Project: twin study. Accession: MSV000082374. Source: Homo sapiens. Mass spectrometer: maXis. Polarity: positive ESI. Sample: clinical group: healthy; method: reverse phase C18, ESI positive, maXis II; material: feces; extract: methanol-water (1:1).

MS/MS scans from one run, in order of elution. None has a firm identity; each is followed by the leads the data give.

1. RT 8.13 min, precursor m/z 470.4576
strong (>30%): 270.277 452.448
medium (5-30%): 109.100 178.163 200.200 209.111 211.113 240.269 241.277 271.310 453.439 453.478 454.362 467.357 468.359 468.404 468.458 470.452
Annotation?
Ion formula C29H60NO3+; adduct and structure open.

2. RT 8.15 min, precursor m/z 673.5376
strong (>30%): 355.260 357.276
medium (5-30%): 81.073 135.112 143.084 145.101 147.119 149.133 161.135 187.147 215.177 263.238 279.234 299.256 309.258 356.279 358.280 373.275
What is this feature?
[M+H]+ of C42H72O6; probably CCCCCCCCC=CCCCCCCCC(=O)OC1CCC2(C)C(C1)CC(O)C1C2CC(O)C2(C)C(C(C)CCC(=O)O)CCC12 or a near isomer. Likely class: Steroids and steroid derivatives. Estimated probability 0.74.
Ranked candidates for C42H72O6 [M+H]+: CCCCCCCCC=CCCCCCCCC(=O)OC1CCC2(C)C(C1)CC(O)C1C2CC(O)C2(C)C(C(C)CCC(=O)O)CCC12, p=0.13; CCCCCCCCC=CCCCCCCCC(=O)C1(O)CCC2(C)C(CC(O)C3C2CC(O)C2(C)C(C(C)CCC(=O)O)CCC32)C1, p=0.05; other, p=0.82
Assigned peaks: 143.084 C11H11+; 145.101 C11H13+; 149.133 C11H17+; 187.147 C14H19+; 299.256 C18H35O3+; 309.258 C23H33+; 355.260 C24H35O2+; 357.276 C24H37O2+; 373.275 C24H37O3+

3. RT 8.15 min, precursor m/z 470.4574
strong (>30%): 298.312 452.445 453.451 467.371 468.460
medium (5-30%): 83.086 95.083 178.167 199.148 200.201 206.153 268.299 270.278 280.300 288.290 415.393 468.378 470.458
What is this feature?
Likely formula C29H59NO3 ([M+H]+, ion C29H60NO3+). Estimated probability 0.80.
Assigned peaks: 83.086 C6H11+; 200.201 C12H26NO+; 268.299 C18H38N+; 270.278 C17H36NO+; 280.300 C19H38N+ loss of C10H22O3; 288.290 C17H38NO2+ loss of C12H22O; 452.445 C29H58NO2+ loss of H2O; 470.458 precursor

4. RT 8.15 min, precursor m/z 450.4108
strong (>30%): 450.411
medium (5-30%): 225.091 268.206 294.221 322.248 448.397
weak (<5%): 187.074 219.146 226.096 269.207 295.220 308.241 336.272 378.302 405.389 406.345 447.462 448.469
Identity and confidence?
Precursor loses CH3NO to 405.389.

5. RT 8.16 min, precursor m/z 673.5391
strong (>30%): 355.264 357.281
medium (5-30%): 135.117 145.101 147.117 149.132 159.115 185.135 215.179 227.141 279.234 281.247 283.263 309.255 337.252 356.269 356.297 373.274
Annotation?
Tentatively CCCCCCCCC=CCCCCCCCC(=O)OC1CCC2(C)C(C1)CC(O)C1C2CC(O)C2(C)C(C(C)CCC(=O)O)CCC12 or a related isomer (C42H72O6, [M+H]+). Likely class: Steroids and steroid derivatives. Estimated probability 0.68.
Assigned peaks: 135.117 C10H15+; 145.101 C11H13+; 147.117 C11H15+; 149.132 C11H17+; 215.179 C16H23+; 227.141 C16H19O+; 281.247 C18H33O2+; 283.263 C18H35O2+; 309.255 C23H33+; 337.252 C24H33O+; 355.264 C24H35O2+; 373.274 C24H37O3+

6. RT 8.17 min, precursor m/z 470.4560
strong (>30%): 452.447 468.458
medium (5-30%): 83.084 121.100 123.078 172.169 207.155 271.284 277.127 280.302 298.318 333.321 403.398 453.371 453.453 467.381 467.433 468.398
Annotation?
Ion formula C29H60NO3+; adduct and structure open.

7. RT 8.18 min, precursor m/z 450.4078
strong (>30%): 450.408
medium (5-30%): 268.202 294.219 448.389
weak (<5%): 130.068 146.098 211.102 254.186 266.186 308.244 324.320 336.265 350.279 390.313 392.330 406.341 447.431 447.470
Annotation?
No confident match or formula.

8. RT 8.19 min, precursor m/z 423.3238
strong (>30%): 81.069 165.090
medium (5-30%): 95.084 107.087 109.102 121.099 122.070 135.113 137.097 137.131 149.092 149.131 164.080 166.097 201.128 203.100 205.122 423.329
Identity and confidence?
Ion formula C29H43O2+; adduct and structure open. A better scan would help confirm this. Estimated probability 0.93.
Ranked candidates: CC(C)=CCCC(C)=CC=CC(C)=CCCC1(C)CCc2c(C)c(O)c(C)c(C)c2O1 as [M+H]+, p=0.09; Vatiquinone, CC(C)=CCCC(C)=CCCC(C)=CCCC(C)(O)CCC1=C(C)C(=O)C(C)=C(C)C1=O as [M+H-H2O]+, p=0.05; other, p=0.86
Assigned peaks: 81.069 C6H9+; 149.131 C11H17+; 165.090 C10H13O2+; 201.128 C14H17O+; 205.122 C13H17O2+; 423.329 precursor

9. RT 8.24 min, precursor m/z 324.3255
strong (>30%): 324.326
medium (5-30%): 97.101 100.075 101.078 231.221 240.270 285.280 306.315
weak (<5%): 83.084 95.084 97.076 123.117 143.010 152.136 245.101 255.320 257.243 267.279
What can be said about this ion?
Best ion formula, uncertain: C21H42NO+.

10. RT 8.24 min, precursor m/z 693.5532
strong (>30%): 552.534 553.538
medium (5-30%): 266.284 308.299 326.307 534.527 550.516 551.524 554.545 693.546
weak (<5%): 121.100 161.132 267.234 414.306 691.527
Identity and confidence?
A weak lead: PE-Cer 35:0;O3, C37H77N2O7P, [M+H]+. Estimated probability 0.94.
Assigned peaks: 266.284 C18H36N+; 326.307 C20H40NO2+; 550.516 C35H68NO3+ loss of C2H10NO4P; 552.534 C35H70NO3+ loss of C2H8NO4P; 693.546 precursor

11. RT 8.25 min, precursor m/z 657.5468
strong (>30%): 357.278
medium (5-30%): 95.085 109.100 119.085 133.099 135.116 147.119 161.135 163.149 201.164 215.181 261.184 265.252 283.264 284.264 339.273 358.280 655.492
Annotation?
Likely formula C42H72O5 ([M+H]+, ion C42H73O5+). Likely class: Steroids and steroid derivatives. Estimated probability 0.79.
Ranked candidates for C42H72O5 [M+H]+: CCCCCCCCC=CCCCCCCCC(=O)OC1CCC2(C)C(CCC3C2CC(O)C2(C)C(C(C)CCC(=O)O)CCC32)C1, p=0.30; CCCCCCCCC=CCCCCCCCC(=O)OC1CCC2(C)C(C1)CC(O)C1C2CCC2(C)C(C(C)CCC(=O)O)CCC12 (in silico), p=0.07; other, p=0.63
Assigned peaks: 95.085 C7H11+; 109.100 C8H13+; 119.085 C9H11+; 135.116 C10H15+; 201.164 C15H21+; 261.184 C17H25O2+; 265.252 C18H33O+; 283.264 C18H35O2+; 357.278 C24H37O2+

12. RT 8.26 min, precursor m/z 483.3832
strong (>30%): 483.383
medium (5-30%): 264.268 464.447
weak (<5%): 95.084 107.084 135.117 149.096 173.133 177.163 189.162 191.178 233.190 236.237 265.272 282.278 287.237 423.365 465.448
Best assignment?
Best ion formula, uncertain: C32H51O3+. This spectrum alone may not be enough to confirm it.

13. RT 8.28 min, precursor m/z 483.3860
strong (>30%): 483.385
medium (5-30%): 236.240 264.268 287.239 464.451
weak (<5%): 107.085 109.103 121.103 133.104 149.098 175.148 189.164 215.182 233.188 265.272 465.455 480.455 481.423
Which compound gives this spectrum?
Low-mass fragments fit 107.085 C8H11+.

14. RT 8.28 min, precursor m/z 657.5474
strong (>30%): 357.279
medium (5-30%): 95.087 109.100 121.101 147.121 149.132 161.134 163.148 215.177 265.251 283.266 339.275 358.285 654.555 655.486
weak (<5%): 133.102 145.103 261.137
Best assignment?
Likely formula C42H72O5 ([M+H]+, ion C42H73O5+). A better scan would help confirm this. Estimated probability 0.76.
Ranked candidates for C42H72O5 [M+H]+: CCCCCCCCC=CCCCCCCCC(=O)OC1CCC2(C)C(C1)CC(O)C1C2CCC2(C)C(C(C)CCC(=O)O)CCC12 (in silico), p=0.10; CCCCCCCCC=CCCCCCCCC(=O)OC1CC2CC(O)CCC2(C)C2CCC3(C)C(C(C)CCC(=O)O)CCC3C12, p=0.03; CCCCCCCCC=CCCCCCCCC(=O)OC1CCC2(C)C(CCC3C2CC(O)C2(C)C(C(C)CCC(=O)O)CCC32)C1, p=0.03; other, p=0.84
Assigned peaks: 121.101 C9H13+; 149.132 C11H17+; 163.148 C12H19+; 265.251 C18H33O+; 357.279 C24H37O2+

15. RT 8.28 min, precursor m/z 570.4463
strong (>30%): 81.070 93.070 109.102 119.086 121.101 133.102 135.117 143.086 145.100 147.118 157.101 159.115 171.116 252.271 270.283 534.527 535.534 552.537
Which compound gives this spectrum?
Low-mass fragments fit 171.116 C13H15+, 157.101 C12H13+, 145.100 C11H13+, 143.086 C11H11+, 135.117 C10H15+, 133.102 C10H13+, 121.101 C9H13+, 119.086 C9H11+, 109.102 C8H13+, 93.070 C7H9+, 81.070 C6H9+.

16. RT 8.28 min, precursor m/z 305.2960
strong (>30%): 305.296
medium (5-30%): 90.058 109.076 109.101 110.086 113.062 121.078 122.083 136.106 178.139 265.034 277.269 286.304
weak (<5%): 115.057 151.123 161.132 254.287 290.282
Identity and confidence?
Best ion formula, uncertain: C20H37N2+. A better scan would help confirm this.

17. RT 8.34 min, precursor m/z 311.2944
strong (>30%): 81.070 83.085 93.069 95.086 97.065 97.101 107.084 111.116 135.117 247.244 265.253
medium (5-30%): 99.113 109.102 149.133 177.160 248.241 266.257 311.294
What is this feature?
Likely formula C20H38O2 ([M+H]+, ion C20H39O2+). Likely class: Fatty Acyls. Estimated probability 0.78.
Assigned peaks: 81.070 C6H9+; 83.085 C6H11+; 93.069 C7H9+; 95.086 C7H11+; 97.065 C6H9O+; 97.101 C7H13+; 107.084 C8H11+; 111.116 C8H15+; 135.117 C10H15+ loss of C10H24O2; 149.133 C11H17+ loss of C9H22O2; 265.253 C18H33O+ loss of C2H6O; 311.294 precursor

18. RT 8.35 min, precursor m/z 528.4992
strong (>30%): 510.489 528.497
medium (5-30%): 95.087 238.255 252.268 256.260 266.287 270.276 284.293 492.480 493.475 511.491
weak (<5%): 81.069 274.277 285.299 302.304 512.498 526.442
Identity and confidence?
A weak lead: Cer 32:0;O3, C32H65NO4, [M+H]+. A better scan would help confirm this. Estimated probability 0.68.
Assigned peaks: 81.069 C6H9+; 252.268 C17H34N+; 284.293 C18H38NO+; 492.480 C32H62NO2+ loss of 2 H2O; 510.489 C32H64NO3+ loss of H2O; 528.497 precursor

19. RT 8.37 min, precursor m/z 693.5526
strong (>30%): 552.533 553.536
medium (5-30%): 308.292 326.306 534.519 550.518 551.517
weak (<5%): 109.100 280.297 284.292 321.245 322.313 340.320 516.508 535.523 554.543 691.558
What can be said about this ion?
Probably PE-Cer 35:0;O3, C37H77N2O7P, as [M+H]+. Estimated probability 0.88.
Assigned peaks: 284.292 C18H38NO+; 326.306 C20H40NO2+; 550.518 C35H68NO3+ loss of C2H10NO4P; 552.533 C35H70NO3+ loss of C2H8NO4P

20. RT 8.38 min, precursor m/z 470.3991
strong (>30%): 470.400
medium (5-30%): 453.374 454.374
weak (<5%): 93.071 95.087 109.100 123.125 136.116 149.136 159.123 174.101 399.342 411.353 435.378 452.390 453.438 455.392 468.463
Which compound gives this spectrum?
Best ion formula, uncertain: C31H52NO2+.

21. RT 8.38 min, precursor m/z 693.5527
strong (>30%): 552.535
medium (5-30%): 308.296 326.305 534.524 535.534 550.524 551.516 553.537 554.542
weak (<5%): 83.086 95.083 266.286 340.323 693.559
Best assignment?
Probably PE-Cer 35:0;O3, C37H77N2O7P, as [M+H]+. Estimated probability 0.88.
Assigned peaks: 83.086 C6H11+; 326.305 C20H40NO2+; 534.524 C35H68NO2+ loss of C2H10NO5P; 551.516 C34H67N2O3+ loss of C3H11O4P; 552.535 C35H70NO3+ loss of C2H8NO4P

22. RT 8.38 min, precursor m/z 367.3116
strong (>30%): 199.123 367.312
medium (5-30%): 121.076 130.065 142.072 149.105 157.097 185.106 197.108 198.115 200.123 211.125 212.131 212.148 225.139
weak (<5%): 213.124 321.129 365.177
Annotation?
Low-mass fragments fit 130.065 C9H8N+. Often a marker: 130.065 (indole methylene); isomers are possible. Tentative formulas, best first: C25H39N2+ (49% of fragment height).

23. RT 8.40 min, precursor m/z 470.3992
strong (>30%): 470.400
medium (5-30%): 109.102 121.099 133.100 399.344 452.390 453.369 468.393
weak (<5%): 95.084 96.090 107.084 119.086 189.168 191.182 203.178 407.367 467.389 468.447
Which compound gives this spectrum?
Best ion formula, uncertain: C31H52NO2+.

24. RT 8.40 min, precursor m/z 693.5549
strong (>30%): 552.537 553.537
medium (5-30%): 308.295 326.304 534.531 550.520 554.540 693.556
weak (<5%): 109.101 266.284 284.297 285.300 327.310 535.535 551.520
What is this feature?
Probably PE-Cer 35:0;O3, C37H77N2O7P, as [M+H]+. Estimated probability 0.89.
Assigned peaks: 266.284 C18H36N+; 308.295 C20H38NO+; 326.304 C20H40NO2+; 550.520 C35H68NO3+ loss of C2H10NO4P; 552.537 C35H70NO3+ loss of C2H8NO4P

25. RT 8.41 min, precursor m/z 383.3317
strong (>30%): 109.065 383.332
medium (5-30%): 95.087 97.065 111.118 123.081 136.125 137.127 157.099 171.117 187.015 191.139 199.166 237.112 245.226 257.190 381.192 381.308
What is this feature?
Best ion formula, uncertain: C27H43O+. A better scan would help confirm this. Estimated probability 0.87.
Ranked candidates for C27H42O [M+H]+: CC(=CCCC(C)C)C1CCC2C3CCC4=CC(=O)CCC4(C)C3CCC12C, p=0.04; CC(C)CCCC(C)C1=CCC2C3CCC4=CC(=O)CCC4(C)C3CCC12C, p=0.03; CCC(C)C=CC(C)C1CCC2C3CCC4=CC(=O)CCC4(C)C3CCC12C, p=0.03; other, p=0.90
Assigned peaks: 97.065 C6H9O+; 109.065 C7H9O+; 123.081 C8H11O+; 171.117 C13H15+; 245.226 C18H29+ loss of C9H14O; 257.190 C18H25O+ loss of C9H18; 383.332 precursor
